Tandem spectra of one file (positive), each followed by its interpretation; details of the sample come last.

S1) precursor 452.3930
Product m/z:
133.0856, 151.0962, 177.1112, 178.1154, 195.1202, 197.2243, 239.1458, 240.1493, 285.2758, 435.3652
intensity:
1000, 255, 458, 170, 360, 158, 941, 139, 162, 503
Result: Neutral losses: NH3 to 435.3652. Tentatively CCCCCCCCCCCCCCOCCOCCOCCOCCOCCO or a related isomer (C24H50O6, [M+NH4]+). Likely class: Organooxygen compounds. (p = 0.51). RT = 9.7 min.
Structure candidates for C24H50O6 [M+NH4]+, most likely first: CCCCCCCCCCCCCCOCCOCCOCCOCCOCCO (0.51) | something else (0.49)

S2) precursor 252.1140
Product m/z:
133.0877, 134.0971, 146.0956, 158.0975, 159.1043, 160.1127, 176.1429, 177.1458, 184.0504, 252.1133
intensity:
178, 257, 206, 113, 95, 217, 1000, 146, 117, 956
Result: Neutral losses: C5H8 to 184.0504. Tentative formulas, best first: C14H19ClNO+, score 0.29. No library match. RT = 14.2 min

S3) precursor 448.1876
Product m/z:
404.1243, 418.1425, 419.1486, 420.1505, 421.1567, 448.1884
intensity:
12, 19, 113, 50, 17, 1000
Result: Tentative formulas, best first: C16H34NO11S+, score 0.10. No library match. RT = 9.8 min

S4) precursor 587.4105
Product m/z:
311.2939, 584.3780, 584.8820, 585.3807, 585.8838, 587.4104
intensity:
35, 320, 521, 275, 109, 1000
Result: Composition C30H60NaO9+; not identified further. This ion alone may not settle the call. Some main peaks are unassigned, so the spectrum may be mixed. RT = 10.1 min

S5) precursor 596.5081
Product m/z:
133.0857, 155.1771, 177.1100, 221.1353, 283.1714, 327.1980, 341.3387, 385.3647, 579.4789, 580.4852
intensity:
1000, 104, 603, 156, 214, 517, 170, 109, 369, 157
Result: Neutral losses: NH3 to 579.4789. Tentatively CCCCCCCCCCCCCCCCCCOCCOCCOCCOCCOCCOCCOCCO or a related isomer (C32H66O8, [M+NH4]+). Likely class: Organooxygen compounds. (p = 0.52). RT = 11.4 min.
Structure candidates for C32H66O8 [M+NH4]+, most likely first: CCCCCCCCCCCCCCCCCCOCCOCCOCCOCCOCCOCCOCCO (0.52) | something else (0.48)

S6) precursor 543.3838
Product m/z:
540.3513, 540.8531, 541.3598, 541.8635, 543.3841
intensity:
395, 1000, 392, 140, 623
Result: Composition C28H56NaO8+; not identified further. This ion alone may not settle the call. Some main peaks are unassigned, so the spectrum may be mixed. RT = 10.1 min

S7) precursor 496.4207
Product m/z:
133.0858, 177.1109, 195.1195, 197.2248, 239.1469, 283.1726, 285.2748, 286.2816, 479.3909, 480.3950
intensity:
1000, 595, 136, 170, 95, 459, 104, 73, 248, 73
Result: Neutral losses: NH3 to 479.3909. C26H58NO7+; most likely C26H54O7 as [M+NH4]+. No structure assigned. Likely class: Organooxygen compounds. A better scan would help confirm this. (p = 0.89). RT = 9.7 min.
Structure candidates for C26H54O7 [M+NH4]+, most likely first: 3,6,9,12,15,18-Hexaoxadotriacontan-1-ol, CCCCCCCCCCCCCCOCCOCCOCCOCCOCCOCCO (0.35) | CCCCCCCCCCCCC(C)OCCOCCOCCOCCOCCOCCO (in silico) (0.06) | something else (0.59)

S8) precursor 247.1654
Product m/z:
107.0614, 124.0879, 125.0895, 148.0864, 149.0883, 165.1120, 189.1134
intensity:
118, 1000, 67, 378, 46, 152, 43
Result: Fragment formulas: 148.0864 C8H10N3+, 124.0879 C6H10N3+. Best ion formula, uncertain: C12H19N6+. (p = 0.74). RT = 14.2 min

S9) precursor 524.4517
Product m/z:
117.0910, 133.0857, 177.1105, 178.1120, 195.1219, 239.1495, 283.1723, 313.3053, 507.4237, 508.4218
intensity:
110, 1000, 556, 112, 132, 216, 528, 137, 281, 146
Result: Neutral losses: NH3 to 507.4237. Fragments: 508.4218 C27H58NO7+, 507.4237 C28H59O7+, 239.1495 C10H23O6+, 195.1219 C8H19O5+, 117.0910 C6H13O2+. Tentatively CCCCCCCCCCCCCCCCOCCOCCOCCOCCOCCOCCO or a related isomer (C28H58O7, [M+NH4]+). Likely class: Organooxygen compounds. (p = 0.52). RT = 10.6 min.
Structure candidates for C28H58O7 [M+NH4]+, most likely first: CCCCCCCCCCCCCCCCOCCOCCOCCOCCOCCOCCO (0.41) | something else (0.59)

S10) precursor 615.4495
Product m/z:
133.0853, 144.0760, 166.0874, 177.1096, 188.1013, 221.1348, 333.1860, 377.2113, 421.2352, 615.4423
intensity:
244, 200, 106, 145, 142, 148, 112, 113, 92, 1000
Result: Best ion formula, uncertain: C32H64NaO9+. This ion alone may not settle the call. RT = 10.9 min

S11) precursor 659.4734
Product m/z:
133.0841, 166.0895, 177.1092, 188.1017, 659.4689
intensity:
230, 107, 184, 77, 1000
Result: Best ion formula, uncertain: C34H68NaO10+. A better scan would help confirm this. RT = 10.8 min

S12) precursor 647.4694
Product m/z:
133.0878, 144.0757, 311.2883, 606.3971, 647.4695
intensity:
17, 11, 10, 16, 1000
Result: Best ion formula, uncertain: C33H68NaO10+. A better scan would help confirm this. RT = 10.0 min

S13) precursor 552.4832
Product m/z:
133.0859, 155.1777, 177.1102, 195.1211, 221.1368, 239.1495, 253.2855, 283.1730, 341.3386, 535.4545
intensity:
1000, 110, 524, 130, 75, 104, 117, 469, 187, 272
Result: Neutral losses: NH3 to 535.4545. Main product ions: 535.4545 C30H63O7+, 283.1730 C12H27O7+. Tentatively CCCCCCCCCCCCCCCCCCOCCOCCOCCOCCOCCOCCO or a related isomer (C30H62O7, [M+NH4]+). Likely class: Organooxygen compounds. (p = 0.51). RT = 11.4 min.
Structure candidates for C30H62O7 [M+NH4]+, most likely first: CCCCCCCCCCCCCCCCCCOCCOCCOCCOCCOCCOCCO (0.41) | something else (0.59)

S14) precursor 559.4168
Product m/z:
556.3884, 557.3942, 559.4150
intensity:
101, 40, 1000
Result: Best ion formula, uncertain: C29H60NaO8+. A better scan would help confirm this. RT = 9.9 min

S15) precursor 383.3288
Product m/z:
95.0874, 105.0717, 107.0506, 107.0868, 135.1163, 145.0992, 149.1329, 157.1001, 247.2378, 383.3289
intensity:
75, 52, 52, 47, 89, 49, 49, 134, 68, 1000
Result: Fragments: 157.1001 C12H13+, 135.1163 C10H15+, 107.0506 C7H7O+. Best ion formula, uncertain: C27H43O+. (p = 0.86). RT = 12.4 min.
Structure candidates, most likely first: CC(C)CCCC(C)C1CCC2C3=CC=C4CC(=O)CCC4(C)C3CCC21C as [M+H]+ (0.22) | 7alpha,25-dihydroxycholesterol, CC(CCCC(C)(C)O)C1CCC2C3C(O)C=C4CC(O)CCC4(C)C3CCC12C as [M+H-2H2O]+ (0.05) | alfacalcidol, C=C1C(=CC=C2CCCC3(C)C2CCC3C(C)CCCC(C)C)CC(O)CC1O as [M+H-H2O]+ (0.04) | something else (0.69)

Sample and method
Organism listed for the study: Homo sapiens
MS platform: maXis
Preparation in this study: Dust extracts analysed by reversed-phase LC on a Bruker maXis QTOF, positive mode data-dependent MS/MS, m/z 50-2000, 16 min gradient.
Health: no asthma
Material: child mattress dust
Data set: Mattress Dust
Accession: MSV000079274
